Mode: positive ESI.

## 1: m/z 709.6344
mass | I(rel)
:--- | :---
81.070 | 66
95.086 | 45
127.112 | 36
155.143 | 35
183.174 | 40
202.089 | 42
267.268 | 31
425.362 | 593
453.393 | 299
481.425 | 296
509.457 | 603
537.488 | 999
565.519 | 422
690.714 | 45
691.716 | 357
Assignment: Ion C44H85O6+, likely [M+H]+ of C44H84O6; structure open. Likely class: Glycerolipids. RT = 10.3 min Energy setting: 23.
Peak formulas, by exact mass: 81.070: C6H9+; 95.086: C7H11+; 425.362: C26H49O4+; 453.393: C28H53O4+; 481.425: C30H57O4+; 509.457: C32H61O4+; 537.488: C34H65O4+ loss of C10H20O2; 565.519: C36H69O4+ loss of C8H16O2

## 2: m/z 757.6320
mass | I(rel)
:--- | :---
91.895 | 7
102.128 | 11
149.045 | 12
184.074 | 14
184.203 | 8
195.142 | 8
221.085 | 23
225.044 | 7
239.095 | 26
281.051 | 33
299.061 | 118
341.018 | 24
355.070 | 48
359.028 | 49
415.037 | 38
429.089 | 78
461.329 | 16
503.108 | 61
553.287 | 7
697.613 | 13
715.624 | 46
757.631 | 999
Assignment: No annotation. The spectrum may be mixed. RT = 10.4 min Energy setting: 23.

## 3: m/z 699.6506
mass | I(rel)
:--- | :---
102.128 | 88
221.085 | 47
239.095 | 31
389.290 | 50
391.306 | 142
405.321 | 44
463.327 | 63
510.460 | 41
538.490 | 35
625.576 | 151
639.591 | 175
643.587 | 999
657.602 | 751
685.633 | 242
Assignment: Neutral losses: C3H6 to 657.602, C4H8 to 643.587. Tentative formulas, best first: C43H87O6+ (66% of fragment height); C44H83N4O2+ (52% of fragment height). Top candidate: [M+H]+ of C43H86O6. If C43H87O6+: fragment formulas: 685.633 C42H85O6+, 657.602 C40H81O6+, 643.587 C39H79O6+, 639.591 C40H79O5+, 625.576 C39H77O5+, 405.321 C22H45O6+, 391.306 C21H43O6+, 389.290 C21H41O6+. RT = 10.5 min Energy setting: 23.

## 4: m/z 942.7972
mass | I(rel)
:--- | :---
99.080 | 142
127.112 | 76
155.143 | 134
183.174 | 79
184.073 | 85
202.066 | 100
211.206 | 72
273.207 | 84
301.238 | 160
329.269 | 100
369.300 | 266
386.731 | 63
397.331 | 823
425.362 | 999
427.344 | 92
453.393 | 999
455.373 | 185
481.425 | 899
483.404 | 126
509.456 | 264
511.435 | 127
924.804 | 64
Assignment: Unassigned. RT = 10.5 min Energy setting: 23.

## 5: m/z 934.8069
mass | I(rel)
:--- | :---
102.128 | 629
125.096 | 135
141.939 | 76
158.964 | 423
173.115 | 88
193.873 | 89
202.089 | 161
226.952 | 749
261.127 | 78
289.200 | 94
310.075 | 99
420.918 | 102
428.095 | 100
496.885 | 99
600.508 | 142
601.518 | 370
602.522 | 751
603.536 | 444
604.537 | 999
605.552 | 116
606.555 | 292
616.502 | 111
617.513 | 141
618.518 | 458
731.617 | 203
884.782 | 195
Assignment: The ion is C57H108NO8+. This scan alone may not settle the call. RT = 10.3 min Energy setting: 23.

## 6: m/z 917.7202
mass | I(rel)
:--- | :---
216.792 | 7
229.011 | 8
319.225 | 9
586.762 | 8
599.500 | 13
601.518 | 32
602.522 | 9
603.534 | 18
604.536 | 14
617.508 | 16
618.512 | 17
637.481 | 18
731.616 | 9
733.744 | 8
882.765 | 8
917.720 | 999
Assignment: Tentative composition C57H98NaO7+. RT = 10.3 min Energy setting: 23.
Peak formulas, by exact mass: 229.011: C10H6NaO5+; 319.225: C18H32NaO3+; 599.500: C37H68NaO4+; 601.518: C39H69O4+; 731.616: C44H84NaO6+ loss of C13H14O; 917.720: precursor

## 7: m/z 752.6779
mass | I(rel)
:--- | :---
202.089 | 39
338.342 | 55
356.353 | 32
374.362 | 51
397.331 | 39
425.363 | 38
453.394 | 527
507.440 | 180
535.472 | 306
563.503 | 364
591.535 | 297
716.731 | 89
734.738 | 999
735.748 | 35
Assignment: Tentative composition C46H90NO6+. Likely class: Glycerolipids. RT = 10.3 min Energy setting: 23.
Peak formulas, by exact mass: 338.342: C22H44NO+; 374.362: C22H48NO3+; 453.394: C28H53O4+; 507.440: C32H59O4+; 535.472: C34H63O4+; 563.503: C36H67O4+ loss of C10H23NO2; 591.535: C38H71O4+ loss of C8H19NO2

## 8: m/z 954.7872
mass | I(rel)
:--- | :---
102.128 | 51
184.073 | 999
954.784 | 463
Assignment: Tentative composition C56H109NO8P+. RT = 10.4 min Energy setting: 23.
Peak formulas, by exact mass: 102.128: C6H16N+; 184.073: C5H15NO4P+; 954.784: precursor

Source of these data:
Species: Homo sapiens
Mass spectrometer: Thermo Orbitrap Exploris 240
Treatment: HCMV infection (TB40/E-GFP)
Time: 72 hours post infection
Material: cultured fibroblast cells
Strain: HFF-hTERT fibroblasts
Run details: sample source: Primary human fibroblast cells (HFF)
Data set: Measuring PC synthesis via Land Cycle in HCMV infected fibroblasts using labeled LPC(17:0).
